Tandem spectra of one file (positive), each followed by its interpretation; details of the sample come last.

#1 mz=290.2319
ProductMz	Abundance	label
71.049	744	C4H7O+
85.065	841	C5H9O+
99.044	786	C5H7O2+
99.080	375
109.101	3567	C8H13+
119.085	306
121.101	437	C9H13+
123.080	1044	C8H11O+
125.096	546	C8H13O+
127.075	486	C7H11O2+
127.112	4768	C8H15O+
128.115	439
133.101	690	C10H13+
135.080	344
149.132	510	C11H17+
151.112	1708	C10H15O+
153.091	392
167.143	484
169.122	353
173.132	685	C13H17+
191.143	1415	C13H19O+ loss of C2H13NO3
209.154	6528	C13H21O2+ loss of C2H11NO2
210.157	1025
227.164	10000	C13H23O3+ loss of C2H9NO
228.168	1571
Result: C15H32NO4+; most likely C15H28O4 as [M+NH4]+. No structure assigned. Observed at 2.2 min.

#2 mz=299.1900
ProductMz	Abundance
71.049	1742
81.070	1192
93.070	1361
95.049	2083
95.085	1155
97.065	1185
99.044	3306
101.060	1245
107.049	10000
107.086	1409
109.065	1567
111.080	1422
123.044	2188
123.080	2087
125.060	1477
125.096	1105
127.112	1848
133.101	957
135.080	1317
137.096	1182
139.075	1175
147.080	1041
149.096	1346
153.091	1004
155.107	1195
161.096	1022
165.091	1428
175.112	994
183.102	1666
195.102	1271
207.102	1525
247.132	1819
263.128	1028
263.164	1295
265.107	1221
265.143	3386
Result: Small ions: 149.096 C10H13O+, 133.101 C10H13+, 127.112 C8H15O+, 125.096 C8H13O+, 123.080 C8H11O+, 111.080 C7H11O+, 109.065 C7H9O+, 107.086 C8H11+, 107.049 C7H7O+, 99.044 C5H7O2+, 97.065 C6H9O+, 95.085 C7H11+, 95.049 C6H7O+, 93.070 C7H9+, 81.070 C6H9+, 71.049 C4H7O+. No formula scored well. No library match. Observed at 2.2 min.

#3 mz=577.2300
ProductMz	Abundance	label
71.049	588	C4H7O+
85.029	2114	C4H5O2+
97.028	384
111.044	446	C6H7O2+
125.060	603	C7H9O2+
127.039	434	C6H7O3+
129.054	801	C6H9O3+
145.101	586	C11H13+
147.065	416	C6H11O4+
151.039	10000	C8H7O3+
152.043	665
163.112	2130	C11H15O+
169.049	1118	C8H9O4+
173.096	869	C12H13O+
181.050	525	C9H9O4+
181.123	373
187.112	535	C13H15O+
191.107	593	C12H15O2+
215.106	389
233.117	1121	C14H17O3+
243.084	409
261.041	418
267.156	2131
268.160	360
286.049	579
295.080	428	C14H15O7+
313.091	701	C14H17O8+
316.060	1299
333.129	696
333.166	311
577.226	8594	C29H37O12+ (precursor)
Result: Best ion formula, uncertain: C29H37O12+. A better scan would help confirm this. Observed at 2.2 min.

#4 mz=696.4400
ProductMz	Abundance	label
87.044	1736	C4H7O2+
89.060	10000	C4H9O2+
90.063	406
131.070	460	C6H11O3+
133.086	6050	C6H13O3+
134.089	419
177.112	1582	C8H17O4+
447.345	307
549.158	343
Result: [M+NH4]+ of C30H62O16, probably HO-PEG15-OH, OCCOCCOCCOCCOCCOCCOCCOCCOCCOCCOCCOCCOCCOCCOCCO. Likely class: Organooxygen compounds. Observed at 2.2 min.
Candidates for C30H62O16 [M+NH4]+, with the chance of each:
  HO-PEG15-OH, OCCOCCOCCOCCOCCOCCOCCOCCOCCOCCOCCOCCOCCOCCOCCO 0.89
  something else 0.11

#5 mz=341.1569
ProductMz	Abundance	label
71.049	335	C4H7O+
81.070	306	C6H9+
83.049	317	C5H7O+
93.070	403	C7H9+
95.049	543	C6H7O+
95.085	386	C7H11+
97.065	508	C6H9O+
99.044	911	C5H7O2+
107.049	2408	C7H7O+
107.085	469	C8H11+
109.065	684	C7H9O+
111.080	612	C7H11O+
119.085	328	C9H11+
123.080	518	C8H11O+
125.060	420	C7H9O2+
125.096	444	C8H13O+
127.075	363	C7H11O2+
135.080	421	C9H11O+
137.060	417	C8H9O2+
139.075	498	C8H11O2+
141.091	321	C8H13O2+
149.096	436	C10H13O+
151.075	319	C9H11O2+
153.091	542	C9H13O2+
158.997	547
165.091	462	C10H13O2+
183.102	455	C10H15O3+
185.047	536
259.090	566
267.156	2487	C13H24NaO4+ loss of C2H2O3
268.096	776
268.159	410
291.089	382
305.174	482
323.184	413
341.157	10000	C15H26NaO7+ (precursor)
Result: Best ion formula, uncertain: C15H26NaO7+. This ion alone may not settle the call. Observed at 2.3 min.

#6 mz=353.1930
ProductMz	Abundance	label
59.050	156	C3H7O+
69.034	72	C4H5O+
71.049	73	C4H7O+
81.070	81	C6H9+
85.065	124	C5H9O+
89.060	100	C4H9O2+
93.070	106	C7H9+
95.049	138	C6H7O+
95.086	136	C7H11+
97.065	66	C6H9O+
99.044	146	C5H7O2+
99.080	69	C6H11O+
107.085	111	C8H11+
109.065	122	C7H9O+
111.080	84	C7H11O+
119.085	84	C9H11+
121.065	66	C8H9O+
121.101	77	C9H13+
123.080	133	C8H11O+
125.060	70	C7H9O2+
125.096	135	C8H13O+
133.101	154	C10H13+
135.080	65	C9H11O+
137.096	102	C9H13O+
139.075	75	C8H11O2+
149.096	94	C10H13O+
151.076	78	C9H11O2+
153.091	90	C9H13O2+
181.086	68	C10H13O3+
223.130	102	C11H20NaO3+
291.193	69	C16H28NaO3+ loss of CH2O3
295.150	68	C14H24NaO5+ loss of C3H6O
317.173	62
335.146	71
335.184	204	C17H28NaO5+ loss of H2O
353.194	10000	C17H30NaO6+ (precursor)
Result: C17H30NaO6+; most likely C17H30O6 as [M+Na]+. No structure assigned. Observed at 2.2 min.

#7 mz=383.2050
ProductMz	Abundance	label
93.070	172	C7H9+
95.049	281	C6H7O+
99.044	414	C5H7O2+
107.086	175	C8H11+
109.065	276	C7H9O+
111.080	133	C7H11O+
119.085	147	C9H11+
123.042	722	C5H8NaO2+
123.081	126	C8H11O+
125.059	156	C7H9O2+
125.096	182	C8H13O+
135.080	193	C9H11O+
139.075	133	C8H11O2+
153.091	172	C9H13O2+
165.090	199	C10H13O2+
167.069	309	C7H12NaO3+
181.050	668	C9H9O4+
181.084	164	C8H14NaO3+
195.100	140	C9H16NaO3+
211.094	203	C9H16NaO4+
223.094	161	C10H16NaO4+
225.109	233	C10H18NaO4+
249.147	186	C13H22NaO3+
251.125	1052	C12H20NaO4+
252.129	159
265.142	162	C13H22NaO4+
283.150	336
293.135	130	C14H22NaO5+ loss of C4H10O2
309.166	247
325.162	277	C15H26NaO6+ loss of C3H6O
335.184	144	C17H28NaO5+ loss of CH4O2
347.185	164
353.193	166	C17H30NaO6+ loss of CH2O
365.194	1036	C18H30NaO6+ loss of H2O
366.198	292
383.204	10000	C18H32NaO7+ (precursor)
Result: C18H32NaO7+; most likely C18H32O7 as [M+Na]+. No structure assigned. Observed at 2.1 min.

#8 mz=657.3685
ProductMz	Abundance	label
85.028	232	C4H5O2+
89.060	292	C4H9O2+
107.050	1379	C7H7O+
131.049	181	C9H7O+
133.065	222	C9H9O+
137.060	728	C8H9O2+
151.039	226	C8H7O3+
161.059	193	C10H9O2+
163.075	836	C10H11O2+
177.091	267	C11H13O2+
181.049	2341	C9H9O4+
187.112	283	C13H15O+
203.071	183	C12H11O3+
203.108	198
213.890	197
219.101	390	C13H15O3+
220.748	215
267.157	899
281.154	274	C19H21O2+
325.197	247
657.367	10000	C28H58NaO15+ (precursor)
Result: [M+Na]+ of C28H58O15, probably HO-PEG14-OH, OCCOCCOCCOCCOCCOCCOCCOCCOCCOCCOCCOCCOCCOCCO. A better scan would help confirm this. Observed at 2.2 min.
Candidates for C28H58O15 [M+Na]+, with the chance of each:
  HO-PEG14-OH, OCCOCCOCCOCCOCCOCCOCCOCCOCCOCCOCCOCCOCCOCCO 0.71
  something else 0.29

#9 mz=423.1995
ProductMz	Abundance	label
107.049	488	C7H7O+
131.049	648	C9H7O+
133.065	375
151.075	392
161.060	847	C10H9O2+
163.075	1659	C10H11O2+
167.070	10000	C9H11O3+
168.074	905
181.086	564	C10H13O3+
193.086	2059	C11H13O3+
233.117	309
423.194	513
Result: Tentatively 5,5'-Dimethoxysecoisolariciresinol, COc1cc(CC(CO)C(CO)Cc2cc(OC)c(O)c(OC)c2)cc(OC)c1O (C22H30O8, [M+H]+). Likely class: Dibenzylbutane lignans. Observed at 2.2 min.
Candidates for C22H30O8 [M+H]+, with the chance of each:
  5,5'-Dimethoxysecoisolariciresinol, COc1cc(CC(CO)C(CO)Cc2cc(OC)c(O)c(OC)c2)cc(OC)c1O 0.56
  COc1cc(CC(O)C(O)CC(O)CCc2cc(OC)c(O)c(OC)c2)ccc1O 0.04
  something else 0.40

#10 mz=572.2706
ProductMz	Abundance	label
107.049	322
131.049	387
151.075	448	C9H11O2+
161.060	645	C10H9O2+
163.075	2028	C10H11O2+
167.070	10000	C9H11O3+
168.074	865
177.091	354
179.070	447	C10H11O3+
181.050	311
181.086	962	C10H13O3+
187.075	308
193.086	2477	C11H13O3+
233.117	439	C14H17O3+
237.112	381
329.127	406
355.154	1028
387.180	649
405.191	1660	C22H29O7+
406.194	380
Result: [M+NH4]+ of C27H38O12; a weak lead is Ssioriside, COc1cc(CC(CO)C(COC2OCC(O)C(O)C2O)Cc2cc(OC)c(O)c(OC)c2)cc(OC)c1O or something close to it. Likely class: Lignan glycosides. Observed at 2.2 min.
Candidates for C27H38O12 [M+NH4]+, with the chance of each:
  Ssioriside, COc1cc(CC(CO)C(COC2OCC(O)C(O)C2O)Cc2cc(OC)c(O)c(OC)c2)cc(OC)c1O 0.69
  something else 0.31

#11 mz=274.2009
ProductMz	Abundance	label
81.070	3657	C6H9+
86.060	6812
95.049	2614	C6H7O+
95.086	3461	C7H11+
97.065	2612	C6H9O+
99.044	5159	C5H7O2+
107.086	3841	C8H11+
109.065	3600	C7H9O+
111.081	4959	C7H11O+
119.086	2987	C9H11+
123.080	3010	C8H11O+
125.060	2680	C7H9O2+
125.096	2969	C8H13O+
127.075	2370	C7H11O2+
133.101	2689	C10H13+
135.080	2278	C9H11O+
137.096	2520	C9H13O+
139.075	2509	C8H11O2+
141.091	4763	C8H13O2+
149.096	2320	C10H13O+
151.039	2892
151.076	2555
153.091	5751
165.091	3215
167.107	2791
169.086	3099
175.112	2354	C12H15O+ loss of C2H13NO3
179.107	2666	C11H15O2+ loss of C3H13NO2
181.086	2933
183.102	6425
199.096	2262
209.117	3504
221.118	5287
239.128	10000
257.138	5697
274.201	5792	C14H28NO4+ (precursor)
Result: Best ion formula, uncertain: C14H28NO4+. Observed at 2.1 min.

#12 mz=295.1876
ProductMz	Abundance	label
59.050	3450	C3H7O+
69.034	2373	C4H5O+
71.049	3068	C4H7O+
81.070	2136	C6H9+
85.029	3325	C4H5O2+
93.070	2884	C7H9+
95.049	2976	C6H7O+
95.086	4108	C7H11+
97.065	2545	C6H9O+
99.044	3844	C5H7O2+
107.086	3417	C8H11+
109.065	3734	C7H9O+
111.081	2094	C7H11O+
119.086	2169	C9H11+
121.065	2091	C8H9O+
121.101	2660	C9H13+
123.081	2797	C8H11O+
125.060	4736	C7H9O2+
127.075	1977	C7H11O2+
127.112	3240	C8H15O+
133.065	2148	C9H9O+
135.080	2268	C9H11O+
149.096	2082	C10H13O+
151.039	3388
151.076	2457	C9H11O2+
155.106	1909	C9H15O2+
161.096	1997	C11H13O+
181.050	5267
191.107	2812
209.117	10000
211.075	4429
235.076	2128
237.091	2652
253.086	3268
277.119	3814
277.175	2144
Result: C15H28NaO4+; most likely C15H28O4 as [M+Na]+. No structure assigned. This ion alone may not settle the call. Observed at 2.2 min.

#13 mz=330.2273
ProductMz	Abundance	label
69.034	743	C4H5O+
71.049	1205	C4H7O+
93.070	831	C7H9+
95.049	979	C6H7O+
95.086	1530	C7H11+
97.065	756	C6H9O+
99.044	1743	C5H7O2+
107.086	1141	C8H11+
109.065	1046	C7H9O+
109.101	880	C8H13+
111.080	735	C7H11O+
119.086	729	C9H11+
121.101	905	C9H13+
123.080	1281	C8H11O+
125.060	2788	C7H9O2+
125.096	1130	C8H13O+
127.075	2101	C7H11O2+
127.112	2137	C8H15O+
137.060	1504	C8H9O2+
149.096	860	C10H13O+
151.039	2295	C8H7O3+
151.075	1685	C9H11O2+
153.091	737	C9H13O2+
155.107	1989	C9H15O2+
163.075	1742	C10H11O2+
163.112	1071	C11H15O+
181.122	1108	C11H17O2+
189.091	736
191.107	1661
209.117	10000
267.158	894	C15H23O4+ loss of C2H9NO
277.143	962
277.179	1263	C17H25O3+ loss of 2 H2O + NH3
295.154	999
295.190	1620	C17H27O4+ loss of H2O + NH3
330.225	779	C17H32NO5+ (precursor)
Result: C17H32NO5+; most likely C17H28O5 as [M+NH4]+. No structure assigned. Observed at 2.1 min.
Candidates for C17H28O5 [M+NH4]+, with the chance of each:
  Arteether, CCOC1OC2OC3(C)CCC4C(C)CCC(C1C)C24OO3 0.22
  something else 0.78

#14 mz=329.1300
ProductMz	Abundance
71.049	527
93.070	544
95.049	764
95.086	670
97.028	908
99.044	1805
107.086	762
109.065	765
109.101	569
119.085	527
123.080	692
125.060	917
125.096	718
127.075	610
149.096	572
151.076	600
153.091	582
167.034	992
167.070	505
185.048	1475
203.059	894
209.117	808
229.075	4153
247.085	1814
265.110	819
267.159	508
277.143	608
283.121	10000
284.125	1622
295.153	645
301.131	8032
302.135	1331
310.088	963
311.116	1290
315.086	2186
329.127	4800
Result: Small ions: 151.076 C9H11O2+, 149.096 C10H13O+, 125.096 C8H13O+, 125.060 C7H9O2+, 123.080 C8H11O+, 119.085 C9H11+, 109.101 C8H13+, 109.065 C7H9O+, 107.086 C8H11+, 99.044 C5H7O2+, 97.028 C5H5O2+, 95.086 C7H11+, 95.049 C6H7O+, 93.070 C7H9+, 71.049 C4H7O+. No formula scored well. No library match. Observed at 2.2 min.

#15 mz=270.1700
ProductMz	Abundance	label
71.049	1737	C4H7O+
81.070	2636	C6H9+
85.065	2319	C5H9O+
93.070	2457	C7H9+
95.049	2392	C6H7O+
95.086	3384	C7H11+
97.065	2115	C6H9O+
99.044	5546	C5H7O2+
101.060	2976	C5H9O2+
107.086	2741	C8H11+
109.065	2752	C7H9O+
109.101	1973	C8H13+
111.080	1719	C7H11O+
121.065	1726	C8H9O+
123.044	9365	C7H7O2+
123.080	4028	C8H11O+
125.060	4709	C7H9O2+
125.096	2657	C8H13O+
133.101	1790	C10H13+
135.080	1712	C9H11O+
141.091	2788	C8H13O2+
149.096	1928	C10H13O+
161.096	2081	C11H13O+
169.086	3780	C9H13O3+
173.096	2087	C12H13O+ loss of C2H11NO3
175.112	1885	C12H15O+ loss of C2H9NO3
189.091	4219	C12H13O2+ loss of C2H11NO2
207.138	2179	C13H19O2+ loss of CH5NO2
209.117	2735	C12H17O3+ loss of C2H7NO
215.107	1781
217.086	9141
233.117	2093
235.096	9118
235.132	2489	C14H19O3+ loss of H2O + NH3
253.107	10000
253.143	2055	C14H21O4+ loss of NH3
Result: The ion is C14H24NO4+. This ion alone may not settle the call. Observed at 2.2 min.

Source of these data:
Organism: Homo sapiens
Mass spectrometer: Q Exactive
Material: arm skin swab
Method: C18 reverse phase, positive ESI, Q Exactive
Time: day 6
Extract: ethanol-water (9:1)
